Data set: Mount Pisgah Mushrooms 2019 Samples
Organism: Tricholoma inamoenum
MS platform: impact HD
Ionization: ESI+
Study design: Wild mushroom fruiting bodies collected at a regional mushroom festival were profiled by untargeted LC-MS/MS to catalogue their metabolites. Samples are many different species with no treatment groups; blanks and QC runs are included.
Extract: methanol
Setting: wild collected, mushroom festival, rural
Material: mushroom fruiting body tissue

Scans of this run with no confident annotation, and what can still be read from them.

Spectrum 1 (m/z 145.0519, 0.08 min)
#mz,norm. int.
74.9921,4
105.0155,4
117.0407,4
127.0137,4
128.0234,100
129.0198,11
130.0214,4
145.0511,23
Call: Tentative formulas, best first: C7H5N4+, score 0.94.

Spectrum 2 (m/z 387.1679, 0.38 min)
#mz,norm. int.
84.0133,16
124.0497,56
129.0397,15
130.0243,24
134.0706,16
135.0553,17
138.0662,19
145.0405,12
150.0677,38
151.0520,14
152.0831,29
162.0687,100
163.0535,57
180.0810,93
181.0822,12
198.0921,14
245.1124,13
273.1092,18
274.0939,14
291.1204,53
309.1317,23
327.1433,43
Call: Small ions: 134.0706 C7H8N3+, 124.0497 C5H6N3O+.

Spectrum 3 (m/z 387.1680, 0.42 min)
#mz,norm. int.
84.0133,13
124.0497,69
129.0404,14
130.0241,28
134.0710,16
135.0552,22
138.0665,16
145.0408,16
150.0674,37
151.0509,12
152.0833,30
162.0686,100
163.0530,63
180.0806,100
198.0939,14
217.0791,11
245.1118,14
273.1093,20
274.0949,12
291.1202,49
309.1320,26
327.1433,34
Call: Small ions: 134.0710 C7H8N3+, 124.0497 C5H6N3O+.

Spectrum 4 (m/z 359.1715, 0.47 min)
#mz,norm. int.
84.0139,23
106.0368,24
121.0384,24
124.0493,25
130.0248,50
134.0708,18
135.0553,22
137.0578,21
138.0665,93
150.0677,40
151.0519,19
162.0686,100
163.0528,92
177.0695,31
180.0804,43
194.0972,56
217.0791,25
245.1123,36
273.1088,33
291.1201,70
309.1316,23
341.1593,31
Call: Precursor loses H2O to 341.1593. Small ions: 134.0708 C7H8N3+.

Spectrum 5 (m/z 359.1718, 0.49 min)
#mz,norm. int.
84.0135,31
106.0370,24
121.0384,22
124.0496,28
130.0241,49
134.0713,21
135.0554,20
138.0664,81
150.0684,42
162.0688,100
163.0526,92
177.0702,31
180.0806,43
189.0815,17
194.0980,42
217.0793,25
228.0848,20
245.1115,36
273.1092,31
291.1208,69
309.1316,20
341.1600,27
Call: Precursor loses H2O to 341.1600. Small ions: 134.0713 C7H8N3+.

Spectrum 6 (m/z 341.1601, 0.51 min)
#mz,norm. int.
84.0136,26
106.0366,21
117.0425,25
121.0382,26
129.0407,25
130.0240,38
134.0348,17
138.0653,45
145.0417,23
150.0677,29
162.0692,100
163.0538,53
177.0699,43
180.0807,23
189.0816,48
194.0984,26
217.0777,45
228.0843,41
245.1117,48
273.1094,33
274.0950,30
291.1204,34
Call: Unassigned.

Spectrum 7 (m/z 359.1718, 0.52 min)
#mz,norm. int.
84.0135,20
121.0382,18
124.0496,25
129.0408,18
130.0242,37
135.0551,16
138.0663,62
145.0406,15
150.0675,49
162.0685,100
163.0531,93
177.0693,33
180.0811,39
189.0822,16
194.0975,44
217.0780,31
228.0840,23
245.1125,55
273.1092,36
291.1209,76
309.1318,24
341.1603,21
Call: Precursor loses H2O to 341.1603.

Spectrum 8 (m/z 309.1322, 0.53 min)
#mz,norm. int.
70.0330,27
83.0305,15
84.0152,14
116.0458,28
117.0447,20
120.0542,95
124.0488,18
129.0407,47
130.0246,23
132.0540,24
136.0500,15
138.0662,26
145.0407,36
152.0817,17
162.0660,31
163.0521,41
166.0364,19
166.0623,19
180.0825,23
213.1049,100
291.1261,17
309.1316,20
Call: Small ions: 152.0817 C7H10N3O+, 117.0447 C7H5N2+.
